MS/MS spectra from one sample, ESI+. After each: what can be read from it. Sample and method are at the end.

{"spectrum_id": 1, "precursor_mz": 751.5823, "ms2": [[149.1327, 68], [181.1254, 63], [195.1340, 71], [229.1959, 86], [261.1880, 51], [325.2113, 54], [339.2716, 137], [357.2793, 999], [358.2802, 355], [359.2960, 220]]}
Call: Tentative composition C48H79O6+. This scan alone may not settle the call. RT = 950 s.
Assigned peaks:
149.1327 C11H17+
357.2793 C24H37O2+

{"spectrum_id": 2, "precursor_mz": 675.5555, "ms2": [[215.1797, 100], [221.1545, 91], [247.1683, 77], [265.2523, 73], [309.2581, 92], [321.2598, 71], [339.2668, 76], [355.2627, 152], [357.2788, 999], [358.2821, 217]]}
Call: C42H75O6+; most likely C42H74O6 as [M+H]+. No structure assigned. This scan alone may not settle the call. RT = 898 s.
Structure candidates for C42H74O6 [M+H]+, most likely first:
CCCCCCC(O)CCCCCCCCCCC(=O)OC1CCC2(C)C(CCC3C2CC(O)C2(C)C(C(C)CCC(=O)O)CCC32)C1 (in silico) (6%)
CCCCCCC(O)CCCCCCCCCCC(=O)OC1CCC2(C)C(C1)CC(O)C1C2CCC2(C)C(C(C)CCC(=O)O)CCC12 (in silico) (4%)
something else (90%)
Assigned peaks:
215.1797 C16H23+
247.1683 C16H23O2+
265.2523 C18H33O+
309.2581 C23H33+
339.2668 C24H35O+
355.2627 C24H35O2+
357.2788 C24H37O2+

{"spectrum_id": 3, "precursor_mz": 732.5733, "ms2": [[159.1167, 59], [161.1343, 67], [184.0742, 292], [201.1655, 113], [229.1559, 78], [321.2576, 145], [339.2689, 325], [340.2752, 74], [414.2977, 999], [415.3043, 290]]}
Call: C44H78NO7+; most likely C44H77NO7 as [M+H]+. No structure assigned. This scan alone may not settle the call. RT = 842 s.
Structure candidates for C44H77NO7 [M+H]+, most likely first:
CCCCCCC(O)CCCCCCCCCCC(=O)OC1CCC2(C)C(CCC3C2CC(O)C2(C)C(C(C)CCC(=O)NCC(=O)O)CCC32)C1 (in silico) (13%)
something else (87%)
Assigned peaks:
159.1167 C12H15+
321.2576 C24H33+
339.2689 C24H35O+
414.2977 C26H40NO3+
415.3043 C23H43O6+

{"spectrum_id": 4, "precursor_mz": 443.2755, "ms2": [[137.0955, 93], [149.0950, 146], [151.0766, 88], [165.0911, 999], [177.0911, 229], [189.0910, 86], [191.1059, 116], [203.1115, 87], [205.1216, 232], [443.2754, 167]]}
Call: Tentative composition C25H40NaO5+. This scan alone may not settle the call. RT = 721 s.
Assigned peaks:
137.0955 C9H13O+
149.0950 C10H13O+
165.0911 C10H13O2+
177.0911 C11H13O2+
189.0910 C12H13O2+
191.1059 C12H15O2+
205.1216 C13H17O2+
443.2754 C25H40NaO5+ (precursor)

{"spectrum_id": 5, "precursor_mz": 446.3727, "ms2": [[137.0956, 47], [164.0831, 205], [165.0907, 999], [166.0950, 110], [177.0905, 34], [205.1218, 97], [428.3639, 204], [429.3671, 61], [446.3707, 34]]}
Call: Losses from the precursor: H2O to 428.3639. Ranked ion formulas (unconfirmed): C25H53NO3P+, score 0.19; C27H48N3O2+, score 0.14. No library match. RT = 795 s

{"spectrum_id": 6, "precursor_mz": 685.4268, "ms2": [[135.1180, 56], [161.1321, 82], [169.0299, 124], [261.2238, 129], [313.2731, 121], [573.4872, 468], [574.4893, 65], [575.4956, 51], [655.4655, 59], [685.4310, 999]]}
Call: Low-mass fragments fit 161.1321 C12H17+. Formula: undetermined. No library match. RT = 892 s

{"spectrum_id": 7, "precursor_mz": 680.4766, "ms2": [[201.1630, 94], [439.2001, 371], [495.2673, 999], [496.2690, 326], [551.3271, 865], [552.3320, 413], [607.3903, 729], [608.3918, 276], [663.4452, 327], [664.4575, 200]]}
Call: Likely Tris(2,4-di-tert-butylphenyl)phosphate, CC(C)(C)c1ccc(OP(=O)(Oc2ccc(C(C)(C)C)cc2C(C)(C)C)Oc2ccc(C(C)(C)C)cc2C(C)(C)C)c(C(C)(C)C)c1 (C42H63O4P, [M+NH4]+). Likely class: Organic phosphoric acids and derivatives. RT = 912 s.
Structure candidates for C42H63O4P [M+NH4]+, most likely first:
Tris(2,4-di-tert-butylphenyl)phosphate, CC(C)(C)c1ccc(OP(=O)(Oc2ccc(C(C)(C)C)cc2C(C)(C)C)Oc2ccc(C(C)(C)C)cc2C(C)(C)C)c(C(C)(C)C)c1 (78%)
something else (22%)
Assigned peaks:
201.1630 C15H21+
439.2001 C26H32O4P+
495.2673 C30H40O4P+
551.3271 C34H48O4P+
607.3903 C38H56O4P+ (C4H11N lost)
664.4575 C42H65O4P+•

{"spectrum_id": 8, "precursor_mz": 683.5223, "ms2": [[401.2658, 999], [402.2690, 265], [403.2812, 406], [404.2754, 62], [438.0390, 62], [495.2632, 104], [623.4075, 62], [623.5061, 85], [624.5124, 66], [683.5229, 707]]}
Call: Tentative composition C41H72NaO6+. This scan alone may not settle the call. RT = 1015 s.
Assigned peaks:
403.2812 C23H40NaO4+
683.5229 C41H72NaO6+ (precursor)

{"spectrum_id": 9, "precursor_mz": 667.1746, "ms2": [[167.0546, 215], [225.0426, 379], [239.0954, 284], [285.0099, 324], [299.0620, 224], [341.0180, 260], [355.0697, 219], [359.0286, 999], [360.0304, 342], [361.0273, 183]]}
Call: Reads as siloxane background ion. RT = 884 s

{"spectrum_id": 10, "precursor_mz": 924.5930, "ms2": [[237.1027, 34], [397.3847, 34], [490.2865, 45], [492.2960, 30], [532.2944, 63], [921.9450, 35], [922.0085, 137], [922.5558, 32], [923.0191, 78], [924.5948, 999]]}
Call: Tentative composition C50H87NO12P+. This scan alone may not settle the call. RT = 825 s

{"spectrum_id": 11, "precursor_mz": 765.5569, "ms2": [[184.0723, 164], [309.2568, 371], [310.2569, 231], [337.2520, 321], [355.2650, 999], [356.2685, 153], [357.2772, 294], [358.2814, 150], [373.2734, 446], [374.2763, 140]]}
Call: Tentative composition C48H77O7+. RT = 758 s

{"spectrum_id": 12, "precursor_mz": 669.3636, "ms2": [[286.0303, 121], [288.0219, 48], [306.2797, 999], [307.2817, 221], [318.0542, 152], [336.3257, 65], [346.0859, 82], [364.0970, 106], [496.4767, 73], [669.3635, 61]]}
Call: Tentative composition C38H54ClN2O6+. RT = 797 s.
Structure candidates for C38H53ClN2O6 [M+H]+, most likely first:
CCCCCC=CCC=CCCCCCCCC(=O)NCCOCc1nc(C)c(C(=O)OC)c(-c2ccccc2Cl)c1C(=O)OCC (in silico) (18%)
something else (82%)
Assigned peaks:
306.2797 C20H36NO+
336.3257 C22H42NO+
669.3635 C38H54ClN2O6+ (precursor)

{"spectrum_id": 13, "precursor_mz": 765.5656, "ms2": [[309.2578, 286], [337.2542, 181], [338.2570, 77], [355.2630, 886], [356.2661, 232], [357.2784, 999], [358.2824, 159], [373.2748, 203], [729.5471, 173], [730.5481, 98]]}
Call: Tentative composition C48H77O7+. RT = 785 s.
Structure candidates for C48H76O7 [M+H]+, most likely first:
CC(CCC(=O)OC1CCC2(C)C(CCC3C2CC(O)C2(C)C(C(C)CCC(=O)O)CCC32)C1)C1CCC2C3CCC4CC(O)CCC4(C)C3CC(=O)C12C (16%)
something else (84%)
Assigned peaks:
309.2578 C23H33+
355.2630 C24H35O2+
357.2784 C24H37O2+
373.2748 C24H37O3+
729.5471 C48H73O5+ (2 H2O lost)

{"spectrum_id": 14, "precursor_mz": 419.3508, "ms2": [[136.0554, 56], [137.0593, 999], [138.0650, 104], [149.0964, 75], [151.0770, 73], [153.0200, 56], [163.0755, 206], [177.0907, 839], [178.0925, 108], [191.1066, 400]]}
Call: Tentatively Cc1cc(O)cc2c1OC(C)(CCCC(C)CCCC(C)CCCC(C)CO)CC2 or a related isomer (C27H46O3, [M+H]+). Likely class: Prenol lipids. RT = 734 s.
Structure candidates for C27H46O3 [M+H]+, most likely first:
Cc1cc(O)cc2c1OC(C)(CCCC(C)CCCC(C)CCCC(C)CO)CC2 (49%)
something else (51%)
Assigned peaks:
137.0593 C8H9O2+
149.0964 C10H13O+
163.0755 C10H11O2+
177.0907 C11H13O2+
191.1066 C12H15O2+

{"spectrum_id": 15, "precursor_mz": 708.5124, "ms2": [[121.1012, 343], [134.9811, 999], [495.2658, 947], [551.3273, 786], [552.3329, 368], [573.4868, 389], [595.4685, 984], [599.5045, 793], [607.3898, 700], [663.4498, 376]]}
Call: Low-mass fragments fit 121.1012 C9H13+. Formula: undetermined. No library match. RT = 909 s

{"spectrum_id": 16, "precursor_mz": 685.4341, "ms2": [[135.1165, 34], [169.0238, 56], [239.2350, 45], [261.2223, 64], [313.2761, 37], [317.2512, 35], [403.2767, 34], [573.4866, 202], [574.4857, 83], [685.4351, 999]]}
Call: Tentative composition C42H63NaO4P+. Another ion of the same compound would help confirm this. RT = 908 s

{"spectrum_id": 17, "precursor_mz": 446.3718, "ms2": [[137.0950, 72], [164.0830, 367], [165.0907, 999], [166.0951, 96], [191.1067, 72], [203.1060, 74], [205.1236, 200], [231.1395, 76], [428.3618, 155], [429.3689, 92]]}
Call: Losses from the precursor: H2O to 428.3618. Ranked ion formulas (unconfirmed): C27H48N3O2+, score 0.86; C25H53NO3P+, score 0.10. The first would be C27H47N3O2 as [M+H]+. If C27H48N3O2+: main product ions: 428.3618 C27H46N3O+, 203.1060 C13H15O2+, 191.1067 C12H15O2+, 165.0907 C10H13O2+, 137.0950 C9H13O+. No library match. RT = 787 s

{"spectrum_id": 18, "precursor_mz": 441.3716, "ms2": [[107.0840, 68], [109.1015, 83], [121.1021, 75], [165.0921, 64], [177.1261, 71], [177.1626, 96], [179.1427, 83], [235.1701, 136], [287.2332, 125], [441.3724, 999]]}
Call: Tentative composition C30H49O2+. RT = 798 s

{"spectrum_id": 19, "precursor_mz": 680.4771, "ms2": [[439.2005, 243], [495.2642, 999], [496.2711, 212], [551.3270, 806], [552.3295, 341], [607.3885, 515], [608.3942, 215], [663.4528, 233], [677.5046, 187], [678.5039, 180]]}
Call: Likely Tris(2,4-di-tert-butylphenyl)phosphate, CC(C)(C)c1ccc(OP(=O)(Oc2ccc(C(C)(C)C)cc2C(C)(C)C)Oc2ccc(C(C)(C)C)cc2C(C)(C)C)c(C(C)(C)C)c1 (C42H63O4P, [M+NH4]+). Likely class: Organic phosphoric acids and derivatives. RT = 917 s.
Structure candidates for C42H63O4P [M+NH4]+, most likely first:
Tris(2,4-di-tert-butylphenyl)phosphate, CC(C)(C)c1ccc(OP(=O)(Oc2ccc(C(C)(C)C)cc2C(C)(C)C)Oc2ccc(C(C)(C)C)cc2C(C)(C)C)c(C(C)(C)C)c1 (79%)
something else (21%)
Assigned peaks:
439.2005 C26H32O4P+
495.2642 C30H40O4P+
496.2711 C30H41O4P+•
551.3270 C34H48O4P+
607.3885 C38H56O4P+ (C4H11N lost)
663.4528 C42H64O4P+ (NH3 lost)

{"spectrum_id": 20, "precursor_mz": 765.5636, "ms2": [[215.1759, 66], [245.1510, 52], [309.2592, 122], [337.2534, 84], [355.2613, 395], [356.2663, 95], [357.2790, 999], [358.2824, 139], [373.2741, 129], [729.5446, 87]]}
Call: Tentative composition C48H77O7+. RT = 784 s.
Structure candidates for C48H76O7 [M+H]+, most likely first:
CC(CCC(=O)OC1CCC2(C)C(CCC3C2CC(O)C2(C)C(C(C)CCC(=O)O)CCC32)C1)C1CCC2C3CCC4CC(O)CCC4(C)C3CC(=O)C12C (16%)
something else (84%)
Assigned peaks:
337.2534 C24H33O+
355.2613 C24H35O2+
357.2790 C24H37O2+
373.2741 C24H37O3+
729.5446 C48H73O5+ (2 H2O lost)

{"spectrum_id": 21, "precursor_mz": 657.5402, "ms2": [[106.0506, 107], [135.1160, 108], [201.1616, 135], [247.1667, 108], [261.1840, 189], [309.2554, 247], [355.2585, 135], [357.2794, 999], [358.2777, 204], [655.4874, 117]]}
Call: C42H73O5+; most likely C42H72O5 as [M+H]+. No structure assigned. Likely class: Steroids and steroid derivatives. RT = 894 s.
Structure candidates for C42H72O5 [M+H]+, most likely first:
CCCCCCCCC=CCCCCCCCC(=O)OC1CCC2(C)C(CCC3C2CC(O)C2(C)C(C(C)CCC(=O)O)CCC32)C1 (19%)
CCCCCCCCC=CCCCCCCCC(=O)OC1CCC2(C)C(C1)CC(O)C1C2CCC2(C)C(C(C)CCC(=O)O)CCC12 (in silico) (12%)
CCCCCCCCC=CCCCCCCCC(=O)OC1CC2CC(O)CCC2(C)C2CCC3(C)C(C(C)CCC(=O)O)CCC3C12 (6%)
something else (63%)
Assigned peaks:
135.1160 C10H15+
261.1840 C17H25O2+
309.2554 C23H33+
357.2794 C24H37O2+

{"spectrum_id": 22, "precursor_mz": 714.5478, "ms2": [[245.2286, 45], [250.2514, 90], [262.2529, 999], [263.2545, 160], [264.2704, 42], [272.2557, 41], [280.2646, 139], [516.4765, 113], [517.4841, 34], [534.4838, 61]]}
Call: C40H76NO9+; most likely C40H75NO9 as [M+H]+. No structure assigned. Likely class: Sphingolipids. RT = 802 s.
Assigned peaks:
250.2514 C17H32N+
262.2529 C18H32N+
516.4765 C34H62NO2+

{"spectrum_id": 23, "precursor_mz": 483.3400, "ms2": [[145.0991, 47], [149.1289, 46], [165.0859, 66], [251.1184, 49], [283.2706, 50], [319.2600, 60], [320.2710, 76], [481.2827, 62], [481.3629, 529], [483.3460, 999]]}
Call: Tentative composition C29H48NaO4+. Another ion of the same compound would help confirm this. RT = 741 s

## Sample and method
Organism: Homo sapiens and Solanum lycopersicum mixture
Acquired on: maXis
Extract: 70/30 methanol/water, SPE Oasis HLB
Serum percent: 0
Material: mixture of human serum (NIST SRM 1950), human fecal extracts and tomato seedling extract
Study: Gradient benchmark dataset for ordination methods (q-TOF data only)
